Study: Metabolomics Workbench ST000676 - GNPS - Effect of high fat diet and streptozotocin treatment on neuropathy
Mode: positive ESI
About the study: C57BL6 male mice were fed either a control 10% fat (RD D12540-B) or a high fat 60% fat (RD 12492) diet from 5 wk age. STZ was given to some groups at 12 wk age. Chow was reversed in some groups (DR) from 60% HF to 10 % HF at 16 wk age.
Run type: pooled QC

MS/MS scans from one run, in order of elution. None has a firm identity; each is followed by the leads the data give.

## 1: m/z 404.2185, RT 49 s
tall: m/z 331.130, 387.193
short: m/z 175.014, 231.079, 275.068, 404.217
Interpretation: Likely metal adduct ion. Estimated probability 0.57.

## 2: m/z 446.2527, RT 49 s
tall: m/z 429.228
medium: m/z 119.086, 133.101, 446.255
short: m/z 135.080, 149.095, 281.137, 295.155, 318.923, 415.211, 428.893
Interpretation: Mass differences fit NH3 to 429.228. Small ions: 133.101 C10H13+, 119.086 C9H11+.

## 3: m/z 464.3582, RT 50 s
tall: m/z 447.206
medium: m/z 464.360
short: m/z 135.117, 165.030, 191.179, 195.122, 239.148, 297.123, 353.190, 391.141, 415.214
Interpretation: Ion formula probably C24H50NO7+. A better scan would help confirm this. Much of the strong signal is not assigned to this ion.

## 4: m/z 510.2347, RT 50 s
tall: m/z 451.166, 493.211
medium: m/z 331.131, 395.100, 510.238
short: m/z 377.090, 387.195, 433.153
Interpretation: Ion formula probably C22H42NO8P2+. A better scan would help confirm this. Estimated probability 0.57.
Peak formulas, by exact mass: 510.238 = C22H42NO8P2+ (precursor); 493.211 = C22H39O8P2+ (loss of NH3); 451.166 = C19H33O8P2+ (loss of C3H9N); 433.153 = C19H31O7P2+ (loss of C3H11NO); 395.100 = C15H25O8P2+

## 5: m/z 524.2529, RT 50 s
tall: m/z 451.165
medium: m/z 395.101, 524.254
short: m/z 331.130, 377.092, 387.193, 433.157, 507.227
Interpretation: Unassigned.

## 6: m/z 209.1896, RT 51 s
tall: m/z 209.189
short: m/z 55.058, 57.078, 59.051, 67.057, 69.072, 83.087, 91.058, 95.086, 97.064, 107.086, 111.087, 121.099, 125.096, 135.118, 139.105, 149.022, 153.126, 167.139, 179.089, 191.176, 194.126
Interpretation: The ion is C14H25O+. A better scan would help confirm this.

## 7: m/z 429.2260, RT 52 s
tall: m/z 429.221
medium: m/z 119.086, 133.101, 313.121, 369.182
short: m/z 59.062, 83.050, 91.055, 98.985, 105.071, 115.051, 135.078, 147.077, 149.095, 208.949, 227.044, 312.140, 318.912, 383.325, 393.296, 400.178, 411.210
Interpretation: Small ions: 133.101 C10H13+, 119.086 C9H11+, 91.055 C7H7+.

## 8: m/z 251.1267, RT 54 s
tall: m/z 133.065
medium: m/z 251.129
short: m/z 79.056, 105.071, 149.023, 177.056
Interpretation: Ion C14H19O4+, likely [M+H]+ of C14H18O4; structure open. Estimated probability 0.81.
Peak formulas, by exact mass: 251.129 = C14H19O4+ (precursor); 149.023 = C8H5O3+; 133.065 = C9H9O+
